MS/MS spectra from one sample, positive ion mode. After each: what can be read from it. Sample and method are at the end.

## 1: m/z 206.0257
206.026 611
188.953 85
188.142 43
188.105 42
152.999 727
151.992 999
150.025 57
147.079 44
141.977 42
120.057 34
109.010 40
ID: Candidate ion formulas, none certain: C10H8NO2S+, score 0.91. tR 155 s.

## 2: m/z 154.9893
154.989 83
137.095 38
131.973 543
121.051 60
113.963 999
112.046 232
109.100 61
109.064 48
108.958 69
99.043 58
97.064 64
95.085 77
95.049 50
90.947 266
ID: Likely iron adduct ion: FeC4H7N2O+. Confidence 0.92. tR 176 s.

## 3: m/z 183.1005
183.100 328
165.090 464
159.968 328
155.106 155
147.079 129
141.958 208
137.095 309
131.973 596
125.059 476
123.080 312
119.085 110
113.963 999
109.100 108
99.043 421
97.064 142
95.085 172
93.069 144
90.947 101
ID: Likely formula C10H14O3 ([M+H]+, ion C10H15O3+). Confidence 0.79. tR 171 s.
Peaks:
  183.100: C10H15O3+ (precursor)
  165.090: C10H13O2+ (H2O lost)
  155.106: C9H15O2+ (CO lost)
  147.079: C10H11O+ (2 H2O lost)
  137.095: C9H13O+ (CH2O2 lost)
  125.059: C7H9O2+ (C3H6O lost)
  123.080: C8H11O+ (C2H4O2 lost)
  119.085: C9H11+ (CH2O2 + H2O lost)
  109.100: C8H13+ (C2H2O3 lost)
  99.043: C5H7O2+ (C5H8O lost)
  97.064: C6H9O+ (C4H6O2 lost)
  95.085: C7H11+ (C3H4O3 lost)
  93.069: C7H9+ (C3H6O3 lost)

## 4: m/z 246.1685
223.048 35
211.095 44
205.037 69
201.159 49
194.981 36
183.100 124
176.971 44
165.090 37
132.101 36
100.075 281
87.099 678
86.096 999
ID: Tentative composition C12H24NO4+. Confidence 0.59. tR 171 s.
Peaks:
  183.100: C10H15O3+ (C2H9NO lost)
  100.075: C5H10NO+
  86.096: C5H12N+

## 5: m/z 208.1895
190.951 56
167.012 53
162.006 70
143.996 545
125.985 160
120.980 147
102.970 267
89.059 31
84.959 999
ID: Tentative composition C10H26NO3+. This spectrum alone may not be enough to confirm it. Some main peaks are unassigned, so the spectrum may be mixed. tR 198 s.

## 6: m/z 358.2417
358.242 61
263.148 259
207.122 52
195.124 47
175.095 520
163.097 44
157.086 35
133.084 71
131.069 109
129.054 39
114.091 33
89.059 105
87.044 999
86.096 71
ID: By mass alone: 131.069 C6H11O3+, 89.059 C4H9O2+, 87.044 C4H7O2+, 86.096 C5H12N+. tR 177 s.

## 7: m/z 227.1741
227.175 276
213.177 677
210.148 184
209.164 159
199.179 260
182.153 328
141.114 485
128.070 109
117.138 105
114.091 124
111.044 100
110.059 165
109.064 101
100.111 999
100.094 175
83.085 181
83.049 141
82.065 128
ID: Tentatively 1,8-diazacyclotetradecane-2,7-dione, O=C1CCCCC(=O)NCCCCCCN1 (C12H22N2O2, [M+H]+). Confidence 0.54. tR 181 s.
Ranked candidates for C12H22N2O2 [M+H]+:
  0.54 1,8-diazacyclotetradecane-2,7-dione, O=C1CCCCC(=O)NCCCCCCN1
  0.46 none of these
Peaks:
  227.175: C12H23N2O2+ (precursor)
  210.148: C12H20NO2+ (NH3 lost)
  209.164: C12H21N2O+ (H2O lost)
  199.179: C11H23N2O+ (CO lost)
  182.153: C11H20NO+ (CH3NO lost)
  128.070: C6H10NO2+ (C6H13N lost)
  117.138: C6H17N2+
  114.091: C6H12NO+
  111.044: C6H7O2+
  110.059: C6H8NO+
  109.064: C7H9O+
  100.111: C6H14N+
  83.085: C6H11+
  83.049: C5H7O+
  82.065: C5H8N+

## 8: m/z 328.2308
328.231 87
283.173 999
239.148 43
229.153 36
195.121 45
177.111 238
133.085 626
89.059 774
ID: Tentatively CCOCCOCCOCCOCCOCCOCCO (C14H30O7, [M+NH4]+). Likely class: Organooxygen compounds. Confidence 0.63. tR 166 s.
Ranked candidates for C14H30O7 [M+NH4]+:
  0.63 CCOCCOCCOCCOCCOCCOCCO
  0.37 none of these
Peaks:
  328.231: C14H34NO7+ (precursor)
  283.173: C12H27O7+ (C2H7N lost)
  239.148: C10H23O6+ (C4H11NO lost)
  195.121: C8H19O5+
  177.111: C8H17O4+
  133.085: C6H13O3+
  89.059: C4H9O2+

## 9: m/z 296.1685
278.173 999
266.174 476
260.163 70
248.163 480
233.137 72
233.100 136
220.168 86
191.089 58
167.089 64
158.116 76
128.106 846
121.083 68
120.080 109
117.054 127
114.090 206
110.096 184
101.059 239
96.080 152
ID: Composition C12H26NO7+; not identified further. A better scan would help confirm this. Confidence 0.92. tR 161 s.
Peaks:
  233.137: C11H21O5+ (CH5NO2 lost)
  233.100: C10H17O6+ (C2H9NO lost)
  191.089: C8H15O5+
  158.116: C8H16NO2+
  117.054: C5H9O3+
  101.059: C5H9O2+

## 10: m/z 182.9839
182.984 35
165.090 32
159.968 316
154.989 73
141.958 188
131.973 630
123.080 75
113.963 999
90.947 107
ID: Likely iron adduct ion: FeC5H7N2O2+. A better scan would help confirm this. Confidence 0.92. tR 162 s.

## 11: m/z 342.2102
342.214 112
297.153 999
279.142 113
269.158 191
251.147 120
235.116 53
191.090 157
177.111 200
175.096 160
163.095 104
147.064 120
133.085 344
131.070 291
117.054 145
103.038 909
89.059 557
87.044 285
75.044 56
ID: Tentatively CCOC(=O)COCCOCCOCCOCCOCCO or a related isomer (C14H28O8, [M+NH4]+). Confidence 0.51. tR 168 s.
Ranked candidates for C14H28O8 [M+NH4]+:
  0.42 CCOC(=O)COCCOCCOCCOCCOCCO
  0.58 none of these
Peaks:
  342.214: C14H32NO8+ (precursor)
  297.153: C12H25O8+ (C2H7N lost)
  279.142: C12H23O7+ (C2H9NO lost)
  269.158: C11H25O7+ (C3H7NO lost)
  251.147: C11H23O6+ (C3H9NO2 lost)
  177.111: C8H17O4+
  175.096: C8H15O4+
  163.095: C7H15O4+
  147.064: C6H11O4+
  133.085: C6H13O3+
  131.070: C6H11O3+
  117.054: C5H9O3+
  103.038: C4H7O3+
  89.059: C4H9O2+
  87.044: C4H7O2+
  75.044: C3H7O2+

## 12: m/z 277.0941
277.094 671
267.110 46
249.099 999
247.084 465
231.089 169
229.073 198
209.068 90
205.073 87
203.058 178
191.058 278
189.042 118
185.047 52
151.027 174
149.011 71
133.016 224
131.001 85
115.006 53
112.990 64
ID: Likely calcium adduct ion: CaC10H21O6+. Confidence 0.95. tR 189 s.

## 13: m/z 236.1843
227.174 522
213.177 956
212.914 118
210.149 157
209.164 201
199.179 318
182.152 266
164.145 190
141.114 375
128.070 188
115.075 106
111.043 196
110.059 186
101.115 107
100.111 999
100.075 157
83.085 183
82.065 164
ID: Precursor loses 3 H2O to 182.152. By mass alone: 100.111 C6H14N+. tR 177 s.

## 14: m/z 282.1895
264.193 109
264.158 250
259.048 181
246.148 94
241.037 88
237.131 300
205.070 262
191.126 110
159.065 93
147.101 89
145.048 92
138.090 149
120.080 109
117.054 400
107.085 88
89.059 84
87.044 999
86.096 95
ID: Likely formula C12H24O6 ([M+NH4]+, ion C12H28NO6+). Confidence 0.77. tR 183 s.
Peaks:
  237.131: C10H21O6+ (C2H7N lost)
  191.126: C9H19O4+ (C3H9NO2 lost)
  147.101: C7H15O3+
  145.048: C6H9O4+
  117.054: C5H9O3+
  107.085: C8H11+
  89.059: C4H9O2+
  87.044: C4H7O2+

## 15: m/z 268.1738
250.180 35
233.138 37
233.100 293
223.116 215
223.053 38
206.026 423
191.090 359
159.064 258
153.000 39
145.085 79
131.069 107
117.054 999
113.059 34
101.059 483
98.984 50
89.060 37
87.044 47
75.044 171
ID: Likely formula C11H22O6 ([M+NH4]+, ion C11H26NO6+). Confidence 0.78. tR 159 s.
Peaks:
  223.116: C9H19O6+ (C2H7N lost)
  191.090: C8H15O5+ (C3H11NO lost)
  145.085: C7H13O3+
  131.069: C6H11O3+
  117.054: C5H9O3+
  101.059: C5H9O2+
  87.044: C4H7O2+
  75.044: C3H7O2+

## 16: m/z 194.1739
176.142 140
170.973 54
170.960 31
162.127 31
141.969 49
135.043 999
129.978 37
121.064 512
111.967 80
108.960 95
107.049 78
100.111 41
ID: Not annotated. tR 175 s.

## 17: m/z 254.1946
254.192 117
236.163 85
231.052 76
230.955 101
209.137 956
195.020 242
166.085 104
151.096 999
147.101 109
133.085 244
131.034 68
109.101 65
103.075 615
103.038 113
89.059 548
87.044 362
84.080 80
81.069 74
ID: Tentative composition C11H28NO5+. Confidence 0.69. tR 155 s.
Peaks:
  254.192: C11H28NO5+ (precursor)
  209.137: C9H21O5+ (C2H7N lost)
  151.096: C6H15O4+
  133.085: C6H13O3+
  109.101: C8H13+
  103.075: C5H11O2+
  103.038: C4H7O3+
  89.059: C4H9O2+
  87.044: C4H7O2+
  81.069: C6H9+

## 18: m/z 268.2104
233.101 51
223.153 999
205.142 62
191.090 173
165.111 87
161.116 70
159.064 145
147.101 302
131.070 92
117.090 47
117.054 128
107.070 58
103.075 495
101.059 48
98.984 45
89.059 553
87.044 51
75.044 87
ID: Likely formula C12H26O5 ([M+NH4]+, ion C12H30NO5+). Confidence 0.82. tR 180 s.
Peaks:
  223.153: C10H23O5+ (C2H7N lost)
  205.142: C10H21O4+ (C2H9NO lost)
  165.111: C7H17O4+
  147.101: C7H15O3+
  131.070: C6H11O3+
  117.090: C6H13O2+
  117.054: C5H9O3+
  107.070: C4H11O3+
  103.075: C5H11O2+
  101.059: C5H9O2+
  89.059: C4H9O2+
  87.044: C4H7O2+
  75.044: C3H7O2+

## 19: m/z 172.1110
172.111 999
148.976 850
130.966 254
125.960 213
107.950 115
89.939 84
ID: Likely inorganic or metal-containing ion. Confidence 0.80. tR 184 s.

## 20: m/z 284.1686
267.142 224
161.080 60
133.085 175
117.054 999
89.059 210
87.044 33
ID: Tentatively COC(=O)COCCOCCOCCOCCO (C11H22O7, [M+NH4]+). Confidence 0.69. tR 189 s.
Ranked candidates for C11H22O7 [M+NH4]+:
  0.69 COC(=O)COCCOCCOCCOCCO
  0.31 none of these
Peaks:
  267.142: C11H23O7+ (NH3 lost)
  133.085: C6H13O3+
  117.054: C5H9O3+
  89.059: C4H9O2+

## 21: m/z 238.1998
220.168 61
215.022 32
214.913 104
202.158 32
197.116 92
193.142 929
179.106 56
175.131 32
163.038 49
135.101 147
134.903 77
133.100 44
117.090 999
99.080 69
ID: Tentative composition C11H28NO4+. Likely class: Organooxygen compounds. Confidence 0.67. tR 200 s.
Ranked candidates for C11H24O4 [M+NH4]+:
  0.12 1-[1-(1-ethoxypropan-2-yloxy)propan-2-yloxy]propan-2-ol, CCOCC(C)OCC(C)OCC(C)O
  0.05 3-[3-(3-ethoxypropoxy)propoxy]propan-1-ol, CCOCCCOCCCOCCCO
  0.83 none of these
Peaks:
  193.142: C9H21O4+ (C2H7N lost)
  135.101: C6H15O3+
  117.090: C6H13O2+
  99.080: C6H11O+

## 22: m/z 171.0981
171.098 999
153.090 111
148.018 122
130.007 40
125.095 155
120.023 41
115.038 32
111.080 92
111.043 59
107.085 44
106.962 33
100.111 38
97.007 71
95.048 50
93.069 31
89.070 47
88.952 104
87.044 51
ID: By mass alone: 111.043 C6H7O2+, 95.048 C6H7O+. tR 178 s.

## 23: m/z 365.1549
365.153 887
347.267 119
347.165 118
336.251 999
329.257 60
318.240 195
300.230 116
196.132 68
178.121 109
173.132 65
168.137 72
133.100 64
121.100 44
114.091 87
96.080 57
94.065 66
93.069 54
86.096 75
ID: Composition C14H30KO8+; not identified further. Another ion of the same compound would help confirm this. tR 187 s.

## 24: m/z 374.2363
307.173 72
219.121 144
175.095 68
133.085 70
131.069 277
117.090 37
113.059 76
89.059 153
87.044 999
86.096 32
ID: Tentative composition C15H36NO9+. Confidence 0.66. tR 197 s.
Ranked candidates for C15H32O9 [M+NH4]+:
  0.41 COC(O)COCCOCCOCCOCCOCCOCCO
  0.59 none of these
Peaks:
  307.173: C14H27O7+ (CH9NO2 lost)
  175.095: C8H15O4+
  133.085: C6H13O3+
  131.069: C6H11O3+
  113.059: C6H9O2+
  89.059: C4H9O2+
  87.044: C4H7O2+

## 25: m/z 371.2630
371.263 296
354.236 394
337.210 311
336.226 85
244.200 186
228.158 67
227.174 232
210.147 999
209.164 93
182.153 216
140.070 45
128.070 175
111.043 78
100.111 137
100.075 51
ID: Likely N'-[6-[(6-amino-6-oxohexanoyl)amino]hexyl]hexanediamide, NC(=O)CCCCC(=O)NCCCCCCNC(=O)CCCCC(N)=O (C18H34N4O4, [M+H]+). Confidence 0.76. tR 194 s.
Ranked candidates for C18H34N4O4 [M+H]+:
  0.76 N'-[6-[(6-amino-6-oxohexanoyl)amino]hexyl]hexanediamide, NC(=O)CCCCC(=O)NCCCCCCNC(=O)CCCCC(N)=O
  0.24 none of these
Peaks:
  371.263: C18H35N4O4+ (precursor)
  354.236: C18H32N3O4+ (NH3 lost)
  336.226: C18H30N3O3+ (H2O + NH3 lost)
  244.200: C12H26N3O2+
  228.158: C12H22NO3+
  227.174: C12H23N2O2+
  210.147: C12H20NO2+
  209.164: C12H21N2O+
  182.153: C11H20NO+
  140.070: C7H10NO2+
  128.070: C6H10NO2+
  111.043: C6H7O2+
  100.111: C6H14N+
  100.075: C5H10NO+

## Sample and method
Source given for the study: environmental samples
MS platform: Q Exactive
Preparation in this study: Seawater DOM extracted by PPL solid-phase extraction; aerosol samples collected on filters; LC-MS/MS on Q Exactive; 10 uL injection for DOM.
Bloom: 2
Setting: BEAST 2018 mesocosm experiment
Time: time point B
Material: sea spray aerosol
Data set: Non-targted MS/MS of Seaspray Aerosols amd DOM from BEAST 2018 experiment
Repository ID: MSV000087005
